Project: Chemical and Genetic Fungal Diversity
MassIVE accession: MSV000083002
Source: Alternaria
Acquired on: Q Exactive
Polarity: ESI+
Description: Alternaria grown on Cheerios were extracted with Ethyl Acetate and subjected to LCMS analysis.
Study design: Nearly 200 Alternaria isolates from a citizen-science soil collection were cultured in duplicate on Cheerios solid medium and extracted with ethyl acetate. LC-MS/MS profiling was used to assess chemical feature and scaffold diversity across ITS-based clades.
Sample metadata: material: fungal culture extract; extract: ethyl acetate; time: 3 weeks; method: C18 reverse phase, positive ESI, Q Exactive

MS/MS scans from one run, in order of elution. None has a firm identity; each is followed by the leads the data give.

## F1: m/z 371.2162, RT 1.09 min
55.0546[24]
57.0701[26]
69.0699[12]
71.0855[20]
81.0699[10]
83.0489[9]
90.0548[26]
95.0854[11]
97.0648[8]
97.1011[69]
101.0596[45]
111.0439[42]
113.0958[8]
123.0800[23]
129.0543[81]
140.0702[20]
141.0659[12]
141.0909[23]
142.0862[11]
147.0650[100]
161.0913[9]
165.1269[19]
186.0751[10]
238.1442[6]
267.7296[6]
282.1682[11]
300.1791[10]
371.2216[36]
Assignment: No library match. Ranked ion formulas (unconfirmed): C18H31N2O6+, score 0.29. Low-mass fragments fit 165.1269 C11H17O+, 161.0913 C6H13N2O3+, 147.0650 C6H11O4+, 142.0862 C7H12NO2+, 141.0909 C8H13O2+, 141.0659 C6H9N2O2+, 140.0702 C7H10NO2+, 129.0543 C6H9O3+, 123.0800 C8H11O+, 113.0958 C7H13O+, 111.0439 C6H7O2+, 101.0596 C5H9O2+, 97.1011 C7H13+, 97.0648 C6H9O+, 95.0854 C7H11+, 90.0548 C3H8NO2+, 83.0489 C5H7O+, 81.0699 C6H9+, 71.0855 C5H11+, 69.0699 C5H9+, 57.0701 C4H9+, 55.0546 C4H7+.

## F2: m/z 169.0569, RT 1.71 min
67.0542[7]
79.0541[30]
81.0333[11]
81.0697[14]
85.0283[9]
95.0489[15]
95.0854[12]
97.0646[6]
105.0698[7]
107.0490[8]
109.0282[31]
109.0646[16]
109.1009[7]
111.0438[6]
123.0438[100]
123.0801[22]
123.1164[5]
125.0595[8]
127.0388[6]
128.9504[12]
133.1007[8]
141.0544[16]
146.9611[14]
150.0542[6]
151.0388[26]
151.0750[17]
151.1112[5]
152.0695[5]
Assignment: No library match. No formula scored well. Low-mass fragments fit 123.0801 C8H11O+, 109.0646 C7H9O+, 107.0490 C7H7O+, 105.0698 C8H9+, 97.0646 C6H9O+, 95.0854 C7H11+, 95.0489 C6H7O+, 85.0283 C4H5O2+.

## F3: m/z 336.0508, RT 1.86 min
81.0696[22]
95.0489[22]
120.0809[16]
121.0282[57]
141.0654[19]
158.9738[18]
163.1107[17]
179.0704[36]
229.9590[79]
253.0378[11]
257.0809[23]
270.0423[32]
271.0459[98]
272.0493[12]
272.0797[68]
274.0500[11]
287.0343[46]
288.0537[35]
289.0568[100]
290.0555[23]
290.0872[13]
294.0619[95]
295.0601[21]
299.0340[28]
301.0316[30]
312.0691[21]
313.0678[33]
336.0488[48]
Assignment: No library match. No formula scored well. Low-mass fragments fit 141.0654 C6H9N2O2+, 120.0809 C8H10N+, 95.0489 C6H7O+, 81.0696 C6H9+. Possible markers: 120.0809 (phenylalanine immonium).

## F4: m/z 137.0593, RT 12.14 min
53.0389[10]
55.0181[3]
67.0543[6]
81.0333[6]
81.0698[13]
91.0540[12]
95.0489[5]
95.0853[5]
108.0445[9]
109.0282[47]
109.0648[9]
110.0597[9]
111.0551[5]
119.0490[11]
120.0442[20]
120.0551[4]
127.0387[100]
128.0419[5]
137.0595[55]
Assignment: Ion formula C8H9O2+; adduct and structure open.
